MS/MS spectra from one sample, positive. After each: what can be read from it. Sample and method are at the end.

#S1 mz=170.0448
> 70.9211 4
> 72.0806 3
> 84.0554 5
> 94.8945 2
> 95.0125 15 [C5H3O2+ (C2H5NO2 lost)]
> 109.0756 19
> 116.9436 2
> 120.0993 4
> 124.0390 60 [C6H6NO2+ (CH2O2 lost)]
> 124.0869 8
> 126.1023 12
> 128.0702 9
> 130.8369 5
> 130.8806 3
> 142.0857 4
> 147.8307 2
> 152.0340 100 [C7H6NO3+ (H2O lost)]
> 156.8607 3
What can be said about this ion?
The ion is C7H8NO4+. A better scan would help confirm this. Estimated probability 0.98. RT = 163 s.
Structure candidates for C7H7NO4 [M+H]+, most likely first: N-(2-furoyl)glycine, O=C(O)CNC(=O)c1ccco1 (0.21) | 3,5-Dihydroxyanthranilic acid, Nc1c(O)cc(O)cc1C(=O)O (0.03) | other (0.76)

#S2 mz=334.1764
> 94.9017 3
> 120.1104 3
> 130.8291 2
> 130.8882 2
> 158.1178 3
> 171.1136 2
> 175.0852 2
> 200.2338 6
> 203.0810 6 [C11H11N2O2+ (C6H13NO2 lost)]
> 221.0918 100 [C11H13N2O3+ (C6H11NO lost)]
> 254.1642 2
> 270.2454 3
> 272.1752 8 [C16H22N3O+ (CH2O3 lost)]
> 288.1683 3
> 299.1379 7 [C17H19N2O3+ (H2O + NH3 lost)]
> 316.1656 32 [C17H22N3O3+ (H2O lost)]
> 323.0363 2
Annotation?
Ion formula probably C17H24N3O4+. Estimated probability 0.55. RT = 242 s

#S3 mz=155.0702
> 81.0697 10 [C6H9+ (C2H2O3 lost)]
> 91.9493 2
> 95.0484 6 [C6H7O+ (C2H4O2 lost)]
> 109.0645 46 [C7H9O+ (CH2O2 lost)]
> 109.1007 5
> 111.0803 3
> 113.9637 8
> 117.0696 3
> 127.0159 5
> 127.0751 12 [C7H11O2+ (CO lost)]
> 130.8373 4
> 130.8642 3
> 130.8799 4
> 137.0595 100 [C8H9O2+ (H2O lost)]
> 137.0960 8
What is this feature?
Likely formula C8H10O3 ([M+H]+, ion C8H11O3+). Estimated probability 0.87. RT = 249 s

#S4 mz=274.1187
> 70.9211 11
> 88.1035 5
> 110.0710 33 [C5H8N3+ (C9H8O3 lost)]
> 130.8592 6
> 130.8722 5
> 138.9127 5
> 156.0764 31 [C6H10N3O2+ (C8H6O lost)]
> 158.9481 5
> 165.0467 5
> 168.0838 6
> 172.9496 7
> 184.0067 5
> 195.2386 6
> 200.2336 16
> 228.1129 100 [C13H14N3O+ (CH2O2 lost)]
> 229.1021 5
> 256.1071 66 [C14H14N3O2+ (H2O lost)]
> 270.2456 13
Which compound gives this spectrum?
Likely formula C14H15N3O3 ([M+H]+, ion C14H16N3O3+). A better scan would help confirm this. Estimated probability 0.80. RT = 207 s.
Structure candidates for C14H15N3O3 [M+H]+, most likely first: O=C(Cc1ccccc1)NC(Cc1cnc[nH]1)C(=O)O (0.12) | other (0.88)

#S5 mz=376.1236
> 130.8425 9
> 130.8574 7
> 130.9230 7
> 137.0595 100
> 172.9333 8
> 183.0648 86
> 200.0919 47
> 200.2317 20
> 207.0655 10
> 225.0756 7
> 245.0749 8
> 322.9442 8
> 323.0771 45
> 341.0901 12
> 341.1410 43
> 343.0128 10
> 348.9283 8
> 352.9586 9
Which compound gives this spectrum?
Precursor loses C6H8O6 to 200.0919. RT = 235 s

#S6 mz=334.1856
> 94.8925 5
> 109.0646 12 [C7H9O+]
> 120.0975 10
> 137.0595 100 [C8H9O2+ (C7H19NO5 lost)]
> 145.0503 6
> 155.0700 33 [C8H11O3+ (C7H17NO4 lost)]
> 172.9407 6
> 173.0809 6 [C8H13O4+ (C7H15NO3 lost)]
> 195.1574 10
> 195.1771 8
> 195.1948 7
> 195.2384 10
> 200.2329 12
> 211.0963 8
> 239.0913 51 [C12H15O5+ (C3H13NO2 lost)]
> 257.1018 77 [C12H17O6+ (C3H11NO lost)]
> 270.2159 8
> 316.1514 10
Which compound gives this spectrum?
Ion formula probably C15H28NO7+. Estimated probability 0.73. RT = 180 s

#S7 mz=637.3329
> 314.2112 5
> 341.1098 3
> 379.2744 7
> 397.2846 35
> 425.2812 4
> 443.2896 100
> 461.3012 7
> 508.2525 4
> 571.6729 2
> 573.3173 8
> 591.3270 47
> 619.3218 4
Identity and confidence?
Precursor loses CH2O2 to 591.3270. Formula candidates: C32H49N2O11+ 0.87. Top candidate: [M+H]+ of C32H48N2O11. Assuming C32H49N2O11+: fragments: 591.3270 C31H47N2O9+, 573.3173 C31H45N2O8+, 508.2525 C26H38NO9+, 461.3012 C26H41N2O5+, 443.2896 C26H39N2O4+, 397.2846 C25H37N2O2+, 379.2744 C25H35N2O+, 314.2112 C20H28NO2+. RT = 313 s

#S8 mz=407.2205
> 125.0958 5 [C8H13O+]
> 130.0860 7 [C6H12NO2+]
> 143.1065 3
> 144.1016 16 [C7H14NO2+]
> 162.1122 2
> 227.1276 100 [C12H19O4+ (C6H16N2O2S lost)]
> 246.1160 2
> 247.0996 3
> 272.1855 14 [C14H26NO4+ (C4H9NO2S lost)]
> 278.1418 4
> 286.2012 16 [C15H28NO4+ (C3H7NO2S lost)]
> 302.1421 2
> 320.1886 18 [C15H30NO4S+ (C3H5NO2 lost)]
> 331.1208 10
> 346.2043 10 [C17H32NO4S+ (CH3NO2 lost)]
> 348.1472 9 [C15H26NO6S+ (C3H9N lost)]
> 349.1828 9
> 362.1995 2
Best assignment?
Likely formula C18H34N2O6S ([M+H]+, ion C18H35N2O6S+). Estimated probability 0.76. RT = 301 s

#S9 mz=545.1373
> 200.2341 6
> 223.0204 13
> 270.2145 5
> 289.0274 6
> 298.0523 9
> 317.1130 37
> 334.0499 5
> 341.0467 5
> 341.1002 17
> 343.0223 4 [C12H11N2O8S+]
> 352.0623 6
> 352.9279 4
> 374.1322 4
> 452.0931 34 [C19H22N3O6S2+ (C2H7NO3 lost)]
> 466.8912 10
> 470.1040 100 [C19H24N3O7S2+ (C2H5NO2 lost)]
> 474.9203 5
> 527.1258 12 [C21H27N4O8S2+ (H2O lost)]
What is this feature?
Likely formula C21H28N4O9S2 ([M+H]+, ion C21H29N4O9S2+). Class: Carboxylic acids and derivatives. Estimated probability 0.85. RT = 273 s.
Structure candidates for C21H28N4O9S2 [M+H]+, most likely first: NC(CSSCC(NC(=O)CCC(NC(=O)Cc1ccccc1)C(=O)O)C(=O)NCC(=O)O)C(=O)O (in silico) (0.17) | other (0.83)

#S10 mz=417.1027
> 120.0915 2
> 130.8292 2
> 130.8738 2
> 195.0651 8 [C10H11O4+]
> 200.2310 4
> 223.0595 31 [C11H11O5+ (C6H10O7 lost)]
> 241.0702 100 [C11H13O6+ (C6H8O6 lost)]
> 241.1197 2
> 258.1442 7
> 270.2045 3
> 286.1396 15
> 341.0264 3
> 341.0801 10
> 343.0122 3
> 352.9211 3
> 381.1753 2
> 399.1853 2
What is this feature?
Likely formula C17H20O12 ([M+H]+, ion C17H21O12+). A better scan would help confirm this. Estimated probability 0.75. RT = 232 s

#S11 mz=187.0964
> 70.9207 10
> 85.0281 100 [C4H5O2+ (C5H10O2 lost)]
> 90.0719 6
> 93.9529 6
> 99.0359 6
> 120.1035 12
> 130.8335 7
> 130.8484 9
> 130.8870 5
> 159.0807 10
> 168.0865 6
> 172.9463 9
Identity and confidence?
Ion formula probably C9H15O4+. Estimated probability 0.68. RT = 273 s

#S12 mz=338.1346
> 120.0847 10
> 130.8386 9
> 142.9100 7
> 162.0548 16 [C9H8NO2+ (C6H12N2O4 lost)]
> 190.8560 7
> 190.9116 9
> 190.9814 52
> 190.9954 52
> 191.0523 10
> 191.0714 7
> 191.1028 7 [C7H15N2O4+ (C8H5NO2 lost)]
> 195.2494 10
> 200.2338 13
> 235.1075 47 [C12H15N2O3+ (C3H5NO3 lost)]
> 263.1025 100 [C13H15N2O4+ (C2H5NO2 lost)]
> 270.1896 14
> 320.1242 60 [C15H18N3O5+ (H2O lost)]
> 322.7716 7
What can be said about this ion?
Likely formula C15H19N3O6 ([M+H]+, ion C15H20N3O6+). Estimated probability 0.77. RT = 240 s.
Structure candidates for C15H19N3O6 [M+H]+, most likely first: Asp-Phe-Gly, NC(CC(=O)O)C(=O)NC(Cc1ccccc1)C(=O)NCC(=O)O (0.16) | Phe-Asp-Gly, NC(Cc1ccccc1)C(=O)NC(CC(=O)O)C(=O)NCC(=O)O (0.12) | O=C(O)CNC(=O)CCCCC(=O)NCc1ccc([N+](=O)[O-])cc1 (in silico) (0.05) | other (0.67)

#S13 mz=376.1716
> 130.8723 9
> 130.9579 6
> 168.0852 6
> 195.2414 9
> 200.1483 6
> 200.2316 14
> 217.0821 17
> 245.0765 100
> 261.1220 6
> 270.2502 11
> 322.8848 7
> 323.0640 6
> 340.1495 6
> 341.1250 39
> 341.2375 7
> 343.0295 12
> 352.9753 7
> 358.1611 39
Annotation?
Precursor loses H2O to 358.1611. RT = 244 s

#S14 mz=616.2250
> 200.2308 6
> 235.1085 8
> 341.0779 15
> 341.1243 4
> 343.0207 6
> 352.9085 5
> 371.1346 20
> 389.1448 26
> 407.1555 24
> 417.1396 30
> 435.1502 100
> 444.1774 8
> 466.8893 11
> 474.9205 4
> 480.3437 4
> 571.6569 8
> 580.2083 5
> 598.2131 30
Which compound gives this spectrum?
Precursor loses H2O to 598.2131. Formula candidates: C34H32F2N3O6+ 0.40; C31H33F3N3O7+ 0.40; C26H39N3O12P+ 0.13. RT = 316 s

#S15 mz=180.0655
> 55.0538 4 [C4H7+ (C5H3NO3 lost)]
> 80.0491 67 [C5H6N+ (C4H4O3 lost)]
> 94.0645 3
> 101.0594 26
> 105.0332 74 [C7H5O+ (C2H5NO2 lost)]
> 120.0806 20
> 120.1005 4
> 130.8440 4
> 130.8894 7
> 130.9077 4
> 130.9326 4
> 130.9520 4
> 130.9640 3
> 130.9749 3
> 134.0961 4
> 150.0910 100
> 162.0548 19 [C9H8NO2+ (H2O lost)]
> 162.0912 22
What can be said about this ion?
Likely formula C9H9NO3 ([M+H]+, ion C9H10NO3+). Estimated probability 0.98. RT = 326 s.
Structure candidates for C9H9NO3 [M+H]+, most likely first: Hippuric acid, O=C(O)CNC(=O)c1ccccc1 (0.42) | [CH-]=[NH+]C1=CC2OC2(C=CC(=O)O)C1 (0.04) | other (0.54)

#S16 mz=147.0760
> 70.9211 2
> 91.0542 4
> 94.8976 3
> 105.0697 8
> 112.0835 2
> 119.0490 5
> 119.0852 20
> 120.1046 4
> 129.0692 3
> 130.0496 100 [C5H8NO3+ (NH3 lost)]
> 130.8474 4
> 130.8705 3
> 130.8945 3
> 130.9044 3
> 130.9490 3
> 138.9170 2
> 142.9353 3
What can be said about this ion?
Likely Glutamine, NC(=O)CCC(N)C(=O)O or a close isomer (C5H10N2O3, [M+H]+). Estimated probability 0.80. RT = 300 s.
Structure candidates for C5H10N2O3 [M+H]+, most likely first: Glutamine, NC(=O)CCC(N)C(=O)O (0.46) | other (0.54)

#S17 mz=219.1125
> 70.9211 6
> 94.0649 7 [C6H8N+ (C6H7NO2 lost)]
> 94.8970 4
> 99.0235 2
> 113.8789 2
> 114.8778 3
> 120.1040 7
> 130.8279 4
> 130.8436 3
> 130.8575 4
> 130.8707 5
> 158.0961 25 [C11H12N+ (CH3NO2 lost)]
> 160.0990 3
> 168.1094 3
> 172.9497 3
> 173.1070 64 [C11H13N2+ (CH2O2 lost)]
> 175.1226 100 [C11H15N2+ (CO2 lost)]
> 200.2312 9
Identity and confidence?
Likely formula C12H14N2O2 ([M+H]+, ion C12H15N2O2+). Estimated probability 0.73. RT = 195 s

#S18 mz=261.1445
> 70.9209 3
> 86.0961 34 [C5H12N+ (C6H9NO5 lost)]
> 120.0923 3
> 132.1016 100 [C6H14NO2+ (C5H7NO3 lost)]
> 198.1120 6 [C10H16NO3+ (CH5NO2 lost)]
> 198.1484 7
> 200.2344 5
> 243.1337 7 [C11H19N2O4+ (H2O lost)]
> 244.1177 25 [C11H18NO5+ (NH3 lost)]
Which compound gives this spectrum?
Tentatively 2-[[(4S)-4-amino-4-carboxybutanoyl]amino]hexanoic acid, CCCCC(NC(=O)CCC(N)C(=O)O)C(=O)O or a related isomer (C11H20N2O5, [M+H]+). Estimated probability 0.53. RT = 233 s

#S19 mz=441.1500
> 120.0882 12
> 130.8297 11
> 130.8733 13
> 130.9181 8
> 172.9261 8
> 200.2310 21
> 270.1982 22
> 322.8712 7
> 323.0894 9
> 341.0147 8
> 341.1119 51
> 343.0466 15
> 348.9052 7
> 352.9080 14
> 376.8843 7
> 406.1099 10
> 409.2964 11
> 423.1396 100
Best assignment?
Precursor loses H2O to 423.1396. Formula candidates: C19H25N2O10+ 0.47. RT = 265 s

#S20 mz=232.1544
> 71.0489 2
> 85.0281 83 [C4H5O2+ (C7H17NO2 lost)]
> 94.8868 2
> 120.0888 2
> 172.9255 2
> 173.0805 100 [C8H13O4+ (C3H9N lost)]
> 195.1699 2
> 195.2135 2
> 195.2427 4
> 200.2335 5
What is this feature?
Ion formula probably C11H22NO4+. Estimated probability 0.87. RT = 182 s

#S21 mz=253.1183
> 70.9208 2
> 120.0931 3
> 148.1118 100 [C10H14N+ (C2H3NO4 lost)]
> 165.1383 36 [C10H17N2+ (C2O4 lost)]
> 168.0802 2
> 192.1018 36 [C11H14NO2+ (CH3NO2 lost)]
> 195.1781 3
> 195.1981 3
> 195.2175 3
> 195.2360 3
> 200.2336 6
What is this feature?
Likely formula C12H16N2O4 ([M+H]+, ion C12H17N2O4+). A better scan would help confirm this. Estimated probability 0.73. RT = 186 s

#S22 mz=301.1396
> 81.1086 6
> 94.8844 11
> 120.0883 14
> 130.8344 8
> 137.0597 7 [C8H9O2+ (C5H12N2O4 lost)]
> 168.0798 7 [C12H10N+ (CH11NO6 lost)]
> 172.0963 12 [C8H14NO3+ (C5H7NO3 lost)]
> 195.2457 16
> 200.2305 20
> 214.0565 6
> 242.9948 10
> 256.1181 9 [C12H18NO5+ (CH3NO lost)]
> 265.1177 88 [C13H17N2O4+ (2 H2O lost)]
> 266.1019 27 [C13H16NO5+ (H2O + NH3 lost)]
> 270.1984 18
> 283.1283 100 [C13H19N2O5+ (H2O lost)]
> 283.1640 10
> 284.1127 85 [C13H18NO6+ (NH3 lost)]
Annotation?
Ion formula probably C13H21N2O6+. Estimated probability 0.55. RT = 255 s

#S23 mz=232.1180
> 70.9215 5
> 71.9833 3
> 75.9435 3
> 94.8916 3
> 110.9872 3
> 120.0976 3
> 130.0497 25 [C5H8NO3+ (C5H10O2 lost)]
> 130.8441 3
> 130.8765 4
> 130.8890 3
> 148.0600 21 [C5H10NO4+ (C5H8O lost)]
> 156.8621 4
> 172.9394 5
> 186.1123 17 [C9H16NO3+ (CH2O2 lost)]
> 195.2394 3
> 200.2299 7
> 214.1068 100 [C10H16NO4+ (H2O lost)]
What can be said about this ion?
Likely formula C10H17NO5 ([M+H]+, ion C10H18NO5+). Estimated probability 0.80. RT = 281 s

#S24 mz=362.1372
> 116.0703 75 [C5H10NO2+]
> 120.0902 11
> 171.0743 10
> 172.9324 9
> 185.0701 9 [C11H9N2O+ (C3H15NO5S lost)]
> 186.0744 24
> 200.2310 14
> 215.1382 17 [C10H19N2O3+ (C4H5NO3S lost)]
> 219.0790 37 [C8H15N2O3S+ (C6H9NO3 lost)]
> 243.1337 39 [C11H19N2O4+ (C3H5NO2S lost)]
> 247.0745 100 [C9H15N2O4S+ (C5H9NO2 lost)]
> 270.2090 8
> 341.1547 38
> 343.0247 11
> 344.1270 56 [C14H22N3O5S+ (H2O lost)]
> 344.1816 29
> 348.9640 9
> 352.9252 9
Identity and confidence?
Ion formula probably C14H24N3O6S+. Estimated probability 0.57. RT = 240 s.
Structure candidates for C14H23N3O6S [M+H]+, most likely first: Asp-Met-Pro, CSCCC(NC(=O)C(N)CC(=O)O)C(=O)N1CCCC1C(=O)O (0.08) | Met-Asp-Pro, CSCCC(N)C(=O)NC(CC(=O)O)C(=O)N1CCCC1C(=O)O (0.06) | other (0.86)

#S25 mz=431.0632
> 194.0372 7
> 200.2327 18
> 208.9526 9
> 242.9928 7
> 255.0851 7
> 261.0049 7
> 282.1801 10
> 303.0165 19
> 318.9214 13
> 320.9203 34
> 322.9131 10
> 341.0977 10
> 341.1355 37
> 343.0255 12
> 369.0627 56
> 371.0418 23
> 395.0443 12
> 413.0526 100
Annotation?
Precursor loses H2O to 413.0526, C2H4O2 to 371.0418. RT = 242 s

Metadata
Organism: Homo sapiens
MS platform: LTQ Orbitrap
This injection: method: positive ionization, DDA, LTQ Orbitrap; time: 0 min; treatment: bilberry (Vaccinium myrtillus) supplement; material: urine
Study: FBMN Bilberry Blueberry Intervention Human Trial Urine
